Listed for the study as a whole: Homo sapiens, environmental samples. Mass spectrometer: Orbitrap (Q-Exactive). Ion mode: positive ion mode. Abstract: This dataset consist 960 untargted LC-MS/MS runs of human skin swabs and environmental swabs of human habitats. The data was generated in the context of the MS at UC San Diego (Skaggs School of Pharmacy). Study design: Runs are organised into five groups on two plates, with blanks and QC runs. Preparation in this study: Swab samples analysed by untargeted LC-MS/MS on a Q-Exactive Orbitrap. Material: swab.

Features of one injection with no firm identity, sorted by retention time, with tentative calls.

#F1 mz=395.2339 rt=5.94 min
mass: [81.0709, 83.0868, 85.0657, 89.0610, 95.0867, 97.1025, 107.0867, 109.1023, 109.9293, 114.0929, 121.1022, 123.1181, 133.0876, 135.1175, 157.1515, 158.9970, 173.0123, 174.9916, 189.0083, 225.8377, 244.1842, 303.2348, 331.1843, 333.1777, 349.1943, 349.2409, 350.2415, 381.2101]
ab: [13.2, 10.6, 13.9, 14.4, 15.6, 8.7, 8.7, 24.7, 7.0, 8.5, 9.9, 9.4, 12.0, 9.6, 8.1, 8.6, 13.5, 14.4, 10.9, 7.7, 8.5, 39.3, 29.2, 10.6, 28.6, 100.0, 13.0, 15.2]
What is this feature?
Mass differences fit C2H6O to 349.1943. Low-mass fragments fit 135.1175 C10H15+, 121.1022 C9H13+, 109.1023 C8H13+, 85.0657 C5H9O+.

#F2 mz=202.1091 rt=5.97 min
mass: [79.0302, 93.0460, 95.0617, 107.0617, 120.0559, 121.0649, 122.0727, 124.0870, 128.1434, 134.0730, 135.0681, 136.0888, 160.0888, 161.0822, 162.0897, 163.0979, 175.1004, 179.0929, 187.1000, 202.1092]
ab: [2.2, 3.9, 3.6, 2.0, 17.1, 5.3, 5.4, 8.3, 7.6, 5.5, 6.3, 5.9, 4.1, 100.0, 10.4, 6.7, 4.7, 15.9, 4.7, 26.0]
assignment: [null, null, null, null, "C6H6N3+ (loss of C4H6N2)", null, null, "C6H10N3+ (loss of C4H2N2)", null, null, null, null, null, "C8H9N4+ (loss of C2H3N)", "C8H10N4+•", "C8H11N4+ (loss of C2HN)", null, null, null, "C10H12N5+ (precursor)"]
Which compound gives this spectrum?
Composition C10H12N5+; not identified further. A better scan would help confirm this.

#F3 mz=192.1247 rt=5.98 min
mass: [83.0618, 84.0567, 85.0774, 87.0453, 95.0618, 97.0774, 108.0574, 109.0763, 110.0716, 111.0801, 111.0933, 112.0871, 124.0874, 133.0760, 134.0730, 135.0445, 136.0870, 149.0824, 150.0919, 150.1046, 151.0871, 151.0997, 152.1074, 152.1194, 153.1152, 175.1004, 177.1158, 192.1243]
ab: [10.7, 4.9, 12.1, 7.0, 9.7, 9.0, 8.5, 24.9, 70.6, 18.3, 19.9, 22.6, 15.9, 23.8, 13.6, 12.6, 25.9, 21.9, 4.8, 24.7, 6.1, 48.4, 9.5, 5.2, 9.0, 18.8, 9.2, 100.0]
assignment: [null, "C3H6N3+", null, null, null, null, null, "C6H9N2+ (loss of C3H5N3)", "C5H8N3+ (loss of C4H6N2)", null, null, "C5H10N3+ (loss of C4H4N2)", "C6H10N3+ (loss of C3H4N2)", "C8H9N2+ (loss of CH5N3)", null, null, "C7H10N3+ (loss of C2H4N2)", "C7H9N4+ (loss of C2H5N)", null, null, null, null, null, "C8H14N3+ (loss of CN2)", null, null, null, "C9H14N5+ (precursor)"]
What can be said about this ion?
Best ion formula, uncertain: C9H14N5+. A better scan would help confirm this.

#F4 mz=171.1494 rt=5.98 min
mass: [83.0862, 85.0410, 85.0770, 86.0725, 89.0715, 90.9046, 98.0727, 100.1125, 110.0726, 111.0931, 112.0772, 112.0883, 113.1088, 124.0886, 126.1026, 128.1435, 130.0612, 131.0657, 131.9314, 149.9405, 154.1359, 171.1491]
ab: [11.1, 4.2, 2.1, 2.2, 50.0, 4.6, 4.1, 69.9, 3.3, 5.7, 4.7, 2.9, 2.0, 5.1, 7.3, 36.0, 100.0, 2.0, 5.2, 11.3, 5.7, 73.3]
assignment: ["C6H11+ (loss of C3H8N2O)", null, null, null, "C3H9N2O+ (loss of C6H10)", null, null, "C6H14N+ (loss of C3H5NO)", null, null, null, null, null, null, null, "C8H18N+ (loss of HNCO)", null, null, null, null, null, "C9H19N2O+ (precursor)"]
Identity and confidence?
Best ion formula, uncertain: C9H19N2O+.

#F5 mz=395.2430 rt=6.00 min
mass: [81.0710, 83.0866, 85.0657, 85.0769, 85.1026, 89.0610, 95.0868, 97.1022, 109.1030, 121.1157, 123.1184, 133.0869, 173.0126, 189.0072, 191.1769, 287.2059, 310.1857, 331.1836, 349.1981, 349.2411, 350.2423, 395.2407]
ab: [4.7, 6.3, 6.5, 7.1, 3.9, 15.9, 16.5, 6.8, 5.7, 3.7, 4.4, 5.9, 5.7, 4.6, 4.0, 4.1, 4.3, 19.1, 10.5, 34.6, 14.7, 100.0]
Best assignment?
Best ion formula, uncertain: C20H36NaO6+. A better scan would help confirm this.

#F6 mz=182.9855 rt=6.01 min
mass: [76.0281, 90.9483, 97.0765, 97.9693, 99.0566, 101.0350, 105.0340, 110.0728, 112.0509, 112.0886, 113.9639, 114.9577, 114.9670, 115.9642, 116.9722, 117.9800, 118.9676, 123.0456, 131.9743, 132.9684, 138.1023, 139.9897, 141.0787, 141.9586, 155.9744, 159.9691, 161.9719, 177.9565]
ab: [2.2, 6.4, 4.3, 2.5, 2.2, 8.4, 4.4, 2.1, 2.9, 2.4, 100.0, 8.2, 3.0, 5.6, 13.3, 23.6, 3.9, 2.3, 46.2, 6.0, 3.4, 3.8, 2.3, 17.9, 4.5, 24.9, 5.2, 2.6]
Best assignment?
Likely inorganic or metal-containing ion.

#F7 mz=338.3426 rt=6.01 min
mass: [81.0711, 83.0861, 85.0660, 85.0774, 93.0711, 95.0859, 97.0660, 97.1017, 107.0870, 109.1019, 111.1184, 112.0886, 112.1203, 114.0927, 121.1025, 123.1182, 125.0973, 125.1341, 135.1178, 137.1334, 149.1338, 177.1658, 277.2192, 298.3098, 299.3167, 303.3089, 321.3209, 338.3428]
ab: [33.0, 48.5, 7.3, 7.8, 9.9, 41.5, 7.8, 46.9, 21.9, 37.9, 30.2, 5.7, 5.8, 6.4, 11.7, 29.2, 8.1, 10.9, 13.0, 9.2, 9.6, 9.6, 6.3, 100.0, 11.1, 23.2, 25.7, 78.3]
assignment: [null, "C6H11+", "C5H9O+", null, "C7H9+", "C7H11+", "C6H9O+", "C7H13+", null, "C8H13+", null, null, null, null, "C9H13+", null, "C8H13O+", null, "C10H15+", "C10H17+", "C11H17+", null, null, "C19H40NO+ (loss of C3H4)", null, null, null, "C22H44NO+ (precursor)"]
Which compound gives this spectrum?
Best ion formula, uncertain: C22H44NO+. A better scan would help confirm this.

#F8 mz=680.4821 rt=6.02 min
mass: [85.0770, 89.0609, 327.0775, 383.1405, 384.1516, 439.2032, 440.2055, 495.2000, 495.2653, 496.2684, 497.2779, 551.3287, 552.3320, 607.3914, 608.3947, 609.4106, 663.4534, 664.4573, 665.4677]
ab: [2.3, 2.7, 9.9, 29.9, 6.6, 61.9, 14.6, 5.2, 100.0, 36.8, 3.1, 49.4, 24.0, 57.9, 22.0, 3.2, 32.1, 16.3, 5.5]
assignment: [null, null, "C18H16O4P+", "C22H24O4P+", null, "C26H32O4P+", null, null, "C30H40O4P+", null, null, "C34H48O4P+", null, "C38H56O4P+ (loss of C4H11N)", null, null, "C42H64O4P+ (loss of NH3)", null, null]
Which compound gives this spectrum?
[M+NH4]+ of C42H63O4P, probably Tris(2,4-di-tert-butylphenyl)phosphate, CC(C)(C)c1ccc(OP(=O)(Oc2ccc(C(C)(C)C)cc2C(C)(C)C)Oc2ccc(C(C)(C)C)cc2C(C)(C)C)c(C(C)(C)C)c1.
Chance of each structure for C42H63O4P [M+NH4]+: Tris(2,4-di-tert-butylphenyl)phosphate, CC(C)(C)c1ccc(OP(=O)(Oc2ccc(C(C)(C)C)cc2C(C)(C)C)Oc2ccc(C(C)(C)C)cc2C(C)(C)C)c(C(C)(C)C)c1: 0.86; not listed: 0.14
